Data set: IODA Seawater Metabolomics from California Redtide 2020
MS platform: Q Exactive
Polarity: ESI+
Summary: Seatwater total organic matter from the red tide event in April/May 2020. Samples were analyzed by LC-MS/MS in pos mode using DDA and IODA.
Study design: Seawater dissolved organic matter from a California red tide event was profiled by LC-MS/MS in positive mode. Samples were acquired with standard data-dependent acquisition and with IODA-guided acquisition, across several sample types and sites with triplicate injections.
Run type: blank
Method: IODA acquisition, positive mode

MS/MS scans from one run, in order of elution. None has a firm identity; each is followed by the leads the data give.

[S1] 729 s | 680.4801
Vs (70-100%): 495.2660 [C30H40O4P+] | S (30-70%): 439.2033 [C26H32O4P+]	551.3284 [C34H48O4P+]	607.3914 [C38H56O4P+]	383.1407 [C22H24O4P+] | M (10-30%): 663.4539 [C42H64O4P+]	327.0779 [C18H16O4P+]
ID: [M+NH4]+ of C42H63O4P, probably Tris(2,4-di-tert-butylphenyl)phosphate, CC(C)(C)c1ccc(OP(=O)(Oc2ccc(C(C)(C)C)cc2C(C)(C)C)Oc2ccc(C(C)(C)C)cc2C(C)(C)C)c(C(C)(C)C)c1. Likely class: Organic phosphoric acids and derivatives. Estimated probability 0.84.
Possible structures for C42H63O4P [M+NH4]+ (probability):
- Tris(2,4-di-tert-butylphenyl)phosphate, CC(C)(C)c1ccc(OP(=O)(Oc2ccc(C(C)(C)C)cc2C(C)(C)C)Oc2ccc(C(C)(C)C)cc2C(C)(C)C)c(C(C)(C)C)c1 0.84
- none of these 0.16

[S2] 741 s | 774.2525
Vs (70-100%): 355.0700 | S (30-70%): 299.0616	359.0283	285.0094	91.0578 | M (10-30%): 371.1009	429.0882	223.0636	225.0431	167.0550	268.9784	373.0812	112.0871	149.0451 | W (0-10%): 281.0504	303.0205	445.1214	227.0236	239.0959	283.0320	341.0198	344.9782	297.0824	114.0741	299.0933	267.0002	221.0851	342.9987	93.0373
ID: Likely siloxane background ion. Estimated probability 0.95.

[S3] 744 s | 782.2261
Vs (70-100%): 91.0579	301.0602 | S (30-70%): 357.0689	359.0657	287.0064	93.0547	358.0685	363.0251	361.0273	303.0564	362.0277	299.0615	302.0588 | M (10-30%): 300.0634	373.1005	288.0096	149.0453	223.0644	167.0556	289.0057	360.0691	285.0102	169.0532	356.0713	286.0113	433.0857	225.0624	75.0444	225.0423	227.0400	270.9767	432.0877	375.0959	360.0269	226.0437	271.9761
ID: Low-mass fragments fit 93.0547 C3H9O3+, 75.0444 C3H7O2+. Formula: undetermined. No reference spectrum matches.

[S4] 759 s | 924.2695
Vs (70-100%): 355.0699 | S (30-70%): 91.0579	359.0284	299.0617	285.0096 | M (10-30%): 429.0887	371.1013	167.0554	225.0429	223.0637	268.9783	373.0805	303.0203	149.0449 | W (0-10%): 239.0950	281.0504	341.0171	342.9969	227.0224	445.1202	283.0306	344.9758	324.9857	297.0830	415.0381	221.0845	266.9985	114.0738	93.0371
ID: Likely siloxane background ion. Estimated probability 0.95.

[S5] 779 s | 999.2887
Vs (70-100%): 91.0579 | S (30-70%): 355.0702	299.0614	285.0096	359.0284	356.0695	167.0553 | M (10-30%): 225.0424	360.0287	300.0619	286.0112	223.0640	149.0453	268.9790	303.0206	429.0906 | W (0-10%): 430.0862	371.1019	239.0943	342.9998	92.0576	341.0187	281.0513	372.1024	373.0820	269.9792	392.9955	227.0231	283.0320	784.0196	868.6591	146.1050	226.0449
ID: Likely siloxane background ion. Estimated probability 0.95.

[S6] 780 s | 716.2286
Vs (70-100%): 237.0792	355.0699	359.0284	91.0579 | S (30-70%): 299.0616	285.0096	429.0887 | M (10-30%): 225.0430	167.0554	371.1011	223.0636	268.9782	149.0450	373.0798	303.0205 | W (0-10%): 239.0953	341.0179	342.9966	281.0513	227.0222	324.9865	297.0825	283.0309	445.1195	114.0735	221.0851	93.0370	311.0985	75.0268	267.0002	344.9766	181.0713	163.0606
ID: Likely siloxane background ion. Estimated probability 0.95.

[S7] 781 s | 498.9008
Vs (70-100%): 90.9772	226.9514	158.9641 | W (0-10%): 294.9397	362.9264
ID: Probably not a sample metabolite as such: salt cluster ion, C7H3O10F6Na6+. Estimated probability 0.96.

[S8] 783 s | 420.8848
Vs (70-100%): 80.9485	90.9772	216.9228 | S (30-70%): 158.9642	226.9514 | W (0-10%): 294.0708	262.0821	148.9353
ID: Likely inorganic or metal-containing ion. Estimated probability 0.80.

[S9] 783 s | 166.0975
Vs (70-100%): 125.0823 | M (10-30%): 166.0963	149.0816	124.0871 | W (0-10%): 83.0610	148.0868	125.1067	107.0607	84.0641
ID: Likely formula C8H11N3O ([M+H]+, ion C8H12N3O+).

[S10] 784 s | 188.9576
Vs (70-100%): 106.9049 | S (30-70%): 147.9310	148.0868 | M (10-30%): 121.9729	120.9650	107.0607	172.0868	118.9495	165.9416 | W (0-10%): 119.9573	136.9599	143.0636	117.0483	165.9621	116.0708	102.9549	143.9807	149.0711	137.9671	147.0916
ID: Likely inorganic or metal-containing ion. A better scan would help confirm this. Estimated probability 0.78.

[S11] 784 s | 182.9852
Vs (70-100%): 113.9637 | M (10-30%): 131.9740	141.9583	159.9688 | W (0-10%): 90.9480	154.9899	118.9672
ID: Likely inorganic or metal-containing ion. Estimated probability 0.80.

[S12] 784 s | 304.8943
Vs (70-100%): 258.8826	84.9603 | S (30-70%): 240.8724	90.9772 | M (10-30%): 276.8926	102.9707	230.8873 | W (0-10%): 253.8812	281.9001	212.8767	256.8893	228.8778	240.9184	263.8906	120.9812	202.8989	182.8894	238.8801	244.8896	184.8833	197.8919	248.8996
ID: Likely inorganic or metal-containing ion. Estimated probability 0.80.

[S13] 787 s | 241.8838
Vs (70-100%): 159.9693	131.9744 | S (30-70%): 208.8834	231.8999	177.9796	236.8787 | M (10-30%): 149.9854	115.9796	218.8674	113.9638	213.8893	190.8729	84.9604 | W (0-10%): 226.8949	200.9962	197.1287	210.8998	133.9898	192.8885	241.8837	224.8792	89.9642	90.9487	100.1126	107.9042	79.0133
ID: Likely inorganic or metal-containing ion. Estimated probability 0.80.

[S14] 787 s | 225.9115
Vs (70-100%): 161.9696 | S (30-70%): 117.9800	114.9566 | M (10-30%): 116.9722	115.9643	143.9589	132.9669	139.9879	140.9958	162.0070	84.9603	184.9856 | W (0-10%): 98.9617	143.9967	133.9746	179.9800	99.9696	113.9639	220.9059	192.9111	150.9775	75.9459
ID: Likely inorganic or metal-containing ion. Estimated probability 0.80.

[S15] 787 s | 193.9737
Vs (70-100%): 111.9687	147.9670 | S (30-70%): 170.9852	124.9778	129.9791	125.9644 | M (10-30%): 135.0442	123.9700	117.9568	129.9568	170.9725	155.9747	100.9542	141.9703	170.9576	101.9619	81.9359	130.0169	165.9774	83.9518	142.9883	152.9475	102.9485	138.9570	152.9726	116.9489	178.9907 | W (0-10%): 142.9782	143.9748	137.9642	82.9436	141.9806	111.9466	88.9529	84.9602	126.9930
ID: Likely inorganic or metal-containing ion. Estimated probability 0.80.

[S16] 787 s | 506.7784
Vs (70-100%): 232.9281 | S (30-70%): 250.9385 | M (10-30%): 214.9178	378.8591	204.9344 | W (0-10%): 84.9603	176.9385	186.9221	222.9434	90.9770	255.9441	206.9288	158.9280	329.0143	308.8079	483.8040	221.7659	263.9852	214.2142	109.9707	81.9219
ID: Likely inorganic or metal-containing ion. Estimated probability 0.80.
